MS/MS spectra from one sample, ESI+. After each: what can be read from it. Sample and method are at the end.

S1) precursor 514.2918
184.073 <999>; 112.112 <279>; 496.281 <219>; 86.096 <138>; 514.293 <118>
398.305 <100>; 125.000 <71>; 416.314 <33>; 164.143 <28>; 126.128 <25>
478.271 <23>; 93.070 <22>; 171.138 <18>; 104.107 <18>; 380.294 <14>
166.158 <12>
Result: Low-mass fragments fit 112.112 C7H14N+, 86.096 C5H12N+. No confident formula. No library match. Elutes at 9.2 min.

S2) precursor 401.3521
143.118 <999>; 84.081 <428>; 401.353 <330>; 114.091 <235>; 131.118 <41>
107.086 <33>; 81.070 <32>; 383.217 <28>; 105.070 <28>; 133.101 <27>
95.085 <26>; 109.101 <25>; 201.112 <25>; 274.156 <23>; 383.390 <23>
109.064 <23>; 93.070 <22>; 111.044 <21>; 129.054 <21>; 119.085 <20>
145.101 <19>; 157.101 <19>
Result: Low-mass fragments fit 143.118 C7H15N2O+, 114.091 C6H12NO+, 84.081 C5H10N+. Commonly read as 84.081 (lysine or pipecolate immonium), though other structures fit. No confident formula. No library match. Elutes at 9.5 min.

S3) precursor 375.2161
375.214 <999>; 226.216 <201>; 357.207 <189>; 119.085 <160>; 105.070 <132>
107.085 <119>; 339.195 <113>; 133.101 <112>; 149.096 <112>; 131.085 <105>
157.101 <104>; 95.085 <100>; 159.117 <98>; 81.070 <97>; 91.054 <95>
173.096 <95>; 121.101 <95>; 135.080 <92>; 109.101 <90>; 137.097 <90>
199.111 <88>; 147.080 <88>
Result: Low-mass fragments fit 159.117 C12H15+, 157.101 C12H13+, 149.096 C10H13O+, 135.080 C9H11O+, 131.085 C10H11+, 121.101 C9H13+, 119.085 C9H11+, 109.101 C8H13+, 107.085 C8H11+, 105.070 C8H9+, 95.085 C7H11+, 91.054 C7H7+, 81.070 C6H9+. Commonly read as 91.054 (benzyl or tropylium), though other structures fit. No confident formula. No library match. Elutes at 9.2 min.

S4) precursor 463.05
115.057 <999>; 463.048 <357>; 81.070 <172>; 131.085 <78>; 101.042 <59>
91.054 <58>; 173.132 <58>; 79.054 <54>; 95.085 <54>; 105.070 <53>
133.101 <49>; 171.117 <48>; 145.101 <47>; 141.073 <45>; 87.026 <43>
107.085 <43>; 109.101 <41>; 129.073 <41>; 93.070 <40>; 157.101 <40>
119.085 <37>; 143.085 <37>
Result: Low-mass fragments fit 173.132 C13H17+, 131.085 C10H11+, 105.070 C8H9+, 95.085 C7H11+, 91.054 C7H7+, 81.070 C6H9+, 79.054 C6H7+. No confident formula. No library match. Elutes at 9.5 min.

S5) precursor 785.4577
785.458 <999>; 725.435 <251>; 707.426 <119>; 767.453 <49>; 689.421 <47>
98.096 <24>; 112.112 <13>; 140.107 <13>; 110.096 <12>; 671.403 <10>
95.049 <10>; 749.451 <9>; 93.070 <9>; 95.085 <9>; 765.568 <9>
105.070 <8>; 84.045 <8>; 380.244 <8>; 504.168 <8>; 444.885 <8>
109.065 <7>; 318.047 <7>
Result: Low-mass fragments fit 112.112 C7H14N+, 98.096 C6H12N+. No confident formula. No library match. Elutes at 9.2 min.

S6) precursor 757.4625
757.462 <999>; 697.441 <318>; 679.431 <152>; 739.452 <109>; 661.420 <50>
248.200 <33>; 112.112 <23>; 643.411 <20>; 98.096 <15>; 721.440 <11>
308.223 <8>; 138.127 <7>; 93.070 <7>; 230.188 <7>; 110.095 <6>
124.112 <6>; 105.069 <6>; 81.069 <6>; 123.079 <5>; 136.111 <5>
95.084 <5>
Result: Low-mass fragments fit 112.112 C7H14N+. No confident formula. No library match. Elutes at 9.4 min.

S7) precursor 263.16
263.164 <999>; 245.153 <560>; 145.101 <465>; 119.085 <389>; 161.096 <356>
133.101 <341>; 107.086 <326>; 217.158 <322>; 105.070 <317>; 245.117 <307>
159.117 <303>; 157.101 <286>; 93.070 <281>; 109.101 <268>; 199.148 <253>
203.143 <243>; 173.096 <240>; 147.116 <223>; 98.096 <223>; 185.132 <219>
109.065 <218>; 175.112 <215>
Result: Low-mass fragments fit 109.101 C8H13+, 109.065 C7H9O+, 107.086 C8H11+, 98.096 C6H12N+, 93.070 C7H9+. No confident formula. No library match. Elutes at 9.4 min.

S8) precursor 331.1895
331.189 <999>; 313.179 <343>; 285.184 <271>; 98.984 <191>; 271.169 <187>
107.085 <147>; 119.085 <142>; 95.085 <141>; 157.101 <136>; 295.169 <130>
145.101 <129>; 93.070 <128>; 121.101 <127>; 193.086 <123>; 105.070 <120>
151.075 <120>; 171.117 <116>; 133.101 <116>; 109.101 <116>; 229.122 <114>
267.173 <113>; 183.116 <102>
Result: Low-mass fragments fit 171.117 C13H15+, 157.101 C12H13+, 121.101 C9H13+, 119.085 C9H11+, 109.101 C8H13+, 107.085 C8H11+, 105.070 C8H9+, 95.085 C7H11+, 93.070 C7H9+. No confident formula. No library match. Elutes at 9.4 min.
